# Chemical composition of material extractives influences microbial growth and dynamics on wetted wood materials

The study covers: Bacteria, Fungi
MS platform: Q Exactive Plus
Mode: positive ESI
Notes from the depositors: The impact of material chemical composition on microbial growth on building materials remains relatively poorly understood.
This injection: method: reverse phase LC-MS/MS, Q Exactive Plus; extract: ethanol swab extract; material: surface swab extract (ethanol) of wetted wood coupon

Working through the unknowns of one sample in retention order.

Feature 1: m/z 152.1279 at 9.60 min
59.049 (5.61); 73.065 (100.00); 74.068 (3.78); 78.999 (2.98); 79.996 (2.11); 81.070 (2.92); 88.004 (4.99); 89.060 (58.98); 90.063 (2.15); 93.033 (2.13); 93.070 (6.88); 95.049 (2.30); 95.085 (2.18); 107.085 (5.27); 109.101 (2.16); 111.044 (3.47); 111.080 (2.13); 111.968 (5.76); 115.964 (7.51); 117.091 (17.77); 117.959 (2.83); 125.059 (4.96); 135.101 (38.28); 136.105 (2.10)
[M+NH4]+ of C6H14O3; best candidate, uncertain: 2-(2-Ethoxyethoxy)ethanol, CCOCCOCCO. Likely class: Organooxygen compounds.
Possible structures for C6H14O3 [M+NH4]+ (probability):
  2-(2-Ethoxyethoxy)ethanol, CCOCCOCCO (50%)
  not listed (50%)

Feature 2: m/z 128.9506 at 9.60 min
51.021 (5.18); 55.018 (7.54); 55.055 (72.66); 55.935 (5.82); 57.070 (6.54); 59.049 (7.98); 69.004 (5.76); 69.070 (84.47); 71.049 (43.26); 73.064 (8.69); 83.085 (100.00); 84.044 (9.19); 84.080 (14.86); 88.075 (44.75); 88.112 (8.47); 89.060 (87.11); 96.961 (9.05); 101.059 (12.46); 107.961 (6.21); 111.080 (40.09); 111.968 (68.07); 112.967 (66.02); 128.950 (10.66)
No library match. No confident formula.

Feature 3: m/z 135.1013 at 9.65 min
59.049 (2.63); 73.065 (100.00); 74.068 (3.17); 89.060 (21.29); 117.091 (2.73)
[M+H]+ of C6H14O3, probably 2-(2-Ethoxyethoxy)ethanol, CCOCCOCCO. Likely class: Organooxygen compounds.
Possible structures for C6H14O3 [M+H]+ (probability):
  2-(2-Ethoxyethoxy)ethanol, CCOCCOCCO (80%)
  not listed (20%)

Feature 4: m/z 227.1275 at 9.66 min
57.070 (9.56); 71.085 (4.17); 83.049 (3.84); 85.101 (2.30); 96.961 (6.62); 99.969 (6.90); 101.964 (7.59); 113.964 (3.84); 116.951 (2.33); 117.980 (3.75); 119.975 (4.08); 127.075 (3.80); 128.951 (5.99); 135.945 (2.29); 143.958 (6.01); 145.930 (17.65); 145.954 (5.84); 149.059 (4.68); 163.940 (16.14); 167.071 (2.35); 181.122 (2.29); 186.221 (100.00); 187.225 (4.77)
Ion formula C12H19O4+; adduct and structure open. This scan alone may not settle the call. Much of the strong signal is not assigned to this ion.

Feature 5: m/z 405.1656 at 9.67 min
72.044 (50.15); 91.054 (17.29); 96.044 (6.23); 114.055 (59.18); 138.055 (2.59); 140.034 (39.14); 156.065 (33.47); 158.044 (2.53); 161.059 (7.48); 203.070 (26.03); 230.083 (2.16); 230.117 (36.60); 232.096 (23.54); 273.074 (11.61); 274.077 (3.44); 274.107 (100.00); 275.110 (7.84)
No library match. Candidate ion formulas, none certain: C20H25N2O7+, score 0.18. Fragments with one fitting formula: 72.044 C3H6NO+.

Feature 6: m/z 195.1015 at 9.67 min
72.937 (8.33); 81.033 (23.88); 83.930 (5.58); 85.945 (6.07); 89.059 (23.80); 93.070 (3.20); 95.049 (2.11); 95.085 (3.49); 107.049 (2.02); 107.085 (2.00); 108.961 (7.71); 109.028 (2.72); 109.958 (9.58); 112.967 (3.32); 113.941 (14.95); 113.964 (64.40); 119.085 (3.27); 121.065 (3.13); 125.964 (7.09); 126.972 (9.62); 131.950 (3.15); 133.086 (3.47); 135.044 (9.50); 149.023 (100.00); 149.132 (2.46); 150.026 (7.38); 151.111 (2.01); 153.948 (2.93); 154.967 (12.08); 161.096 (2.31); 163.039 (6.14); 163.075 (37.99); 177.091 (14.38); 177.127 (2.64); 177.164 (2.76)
Ion C11H15O3+, likely [M+H]+ of C11H14O3; structure open. Much of the strong signal is not assigned to this ion.

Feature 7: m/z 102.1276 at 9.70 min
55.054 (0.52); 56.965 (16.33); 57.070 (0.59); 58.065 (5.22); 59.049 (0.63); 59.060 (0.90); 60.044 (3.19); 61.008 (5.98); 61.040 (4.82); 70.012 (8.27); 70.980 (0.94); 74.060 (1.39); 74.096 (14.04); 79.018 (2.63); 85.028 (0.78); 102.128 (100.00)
Ion formula C6H16N+; adduct and structure open.

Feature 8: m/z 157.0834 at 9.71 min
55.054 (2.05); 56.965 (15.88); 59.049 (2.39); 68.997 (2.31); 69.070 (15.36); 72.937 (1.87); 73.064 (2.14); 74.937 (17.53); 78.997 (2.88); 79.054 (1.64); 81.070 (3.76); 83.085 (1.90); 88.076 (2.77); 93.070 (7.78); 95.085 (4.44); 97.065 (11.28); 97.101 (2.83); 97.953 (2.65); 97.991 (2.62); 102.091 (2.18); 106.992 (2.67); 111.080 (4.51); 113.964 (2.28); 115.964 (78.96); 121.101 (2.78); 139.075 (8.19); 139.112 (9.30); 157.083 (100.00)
Best ion formula, uncertain: C6H14NaO3+. The call may need more than this one scan.

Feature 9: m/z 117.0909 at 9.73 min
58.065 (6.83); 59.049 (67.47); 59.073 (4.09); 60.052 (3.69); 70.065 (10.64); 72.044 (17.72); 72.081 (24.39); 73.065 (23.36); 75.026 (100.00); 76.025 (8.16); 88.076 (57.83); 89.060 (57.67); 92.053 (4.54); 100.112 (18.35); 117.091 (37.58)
Possibly a dimer of the ion at 59.049. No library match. No confident formula. Losses from the precursor: C2H4 to 89.060. Fragments with one fitting formula: 89.060 C4H9O2+, 88.076 C4H10NO+, 59.049 C3H7O+. Commonly read as 89.060 (polyethylene glycol unit), though other structures fit.

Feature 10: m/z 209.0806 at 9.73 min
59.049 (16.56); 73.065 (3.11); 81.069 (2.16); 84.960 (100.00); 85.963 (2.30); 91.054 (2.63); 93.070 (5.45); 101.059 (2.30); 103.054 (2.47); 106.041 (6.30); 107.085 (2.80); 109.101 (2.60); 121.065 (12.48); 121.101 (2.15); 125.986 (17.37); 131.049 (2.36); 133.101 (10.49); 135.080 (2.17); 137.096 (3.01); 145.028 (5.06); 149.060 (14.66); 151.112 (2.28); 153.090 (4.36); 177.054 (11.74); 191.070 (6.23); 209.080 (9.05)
Ion formula C11H13O4+; adduct and structure open. Much of the strong signal is not assigned to this ion.

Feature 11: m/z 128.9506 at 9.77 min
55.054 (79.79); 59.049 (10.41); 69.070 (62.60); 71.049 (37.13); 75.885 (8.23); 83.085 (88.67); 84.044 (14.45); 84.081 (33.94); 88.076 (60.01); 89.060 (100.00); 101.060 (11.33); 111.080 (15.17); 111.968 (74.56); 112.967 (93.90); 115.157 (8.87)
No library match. No confident formula.

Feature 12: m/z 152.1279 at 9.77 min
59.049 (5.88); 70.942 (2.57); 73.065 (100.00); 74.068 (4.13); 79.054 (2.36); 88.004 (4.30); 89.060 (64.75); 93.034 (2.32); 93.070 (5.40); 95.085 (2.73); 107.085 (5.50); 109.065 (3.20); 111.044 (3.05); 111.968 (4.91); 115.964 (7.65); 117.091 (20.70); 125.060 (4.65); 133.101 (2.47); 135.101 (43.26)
[M+NH4]+ of C6H14O3; best candidate, uncertain: 2-(2-Ethoxyethoxy)ethanol, CCOCCOCCO. Likely class: Organooxygen compounds.
Possible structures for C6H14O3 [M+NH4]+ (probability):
  2-(2-Ethoxyethoxy)ethanol, CCOCCOCCO (50%)
  not listed (50%)

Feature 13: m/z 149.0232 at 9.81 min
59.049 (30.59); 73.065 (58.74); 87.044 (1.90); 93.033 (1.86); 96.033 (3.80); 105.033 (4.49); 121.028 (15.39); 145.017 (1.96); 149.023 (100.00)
Best ion formula, uncertain: C8H5O3+. May be an in-source fragment.

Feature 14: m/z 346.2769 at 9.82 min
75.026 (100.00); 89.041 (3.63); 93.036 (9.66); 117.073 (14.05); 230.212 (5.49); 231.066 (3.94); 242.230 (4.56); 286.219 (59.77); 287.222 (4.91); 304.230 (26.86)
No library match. Candidate ion formulas, none certain: C19H40NO2S+, score 0.15. Losses from the precursor: C3H6 to 304.230.

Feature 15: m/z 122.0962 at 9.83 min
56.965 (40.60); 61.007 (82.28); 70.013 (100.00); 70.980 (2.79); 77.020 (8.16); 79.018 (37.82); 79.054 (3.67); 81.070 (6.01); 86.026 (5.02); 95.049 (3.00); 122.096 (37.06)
Best ion formula, uncertain: C8H12N+. The call may need more than this one scan. Much of the strong signal is not assigned to this ion.

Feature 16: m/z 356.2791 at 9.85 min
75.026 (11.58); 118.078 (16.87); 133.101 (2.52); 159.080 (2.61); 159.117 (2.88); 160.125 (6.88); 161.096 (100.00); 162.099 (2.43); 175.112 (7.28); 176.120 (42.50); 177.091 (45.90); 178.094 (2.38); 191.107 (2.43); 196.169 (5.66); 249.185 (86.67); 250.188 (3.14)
[M+NH4]+ of C20H34O4; best candidate, uncertain: 1,4-bis(2-tert-butylperoxypropan-2-yl)benzene, CC(C)(C)OOC(C)(C)c1ccc(C(C)(C)OOC(C)(C)C)cc1.
Possible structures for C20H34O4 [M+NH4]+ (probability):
  1,4-bis(2-tert-butylperoxypropan-2-yl)benzene, CC(C)(C)OOC(C)(C)c1ccc(C(C)(C)OOC(C)(C)C)cc1 (57%)
  not listed (43%)
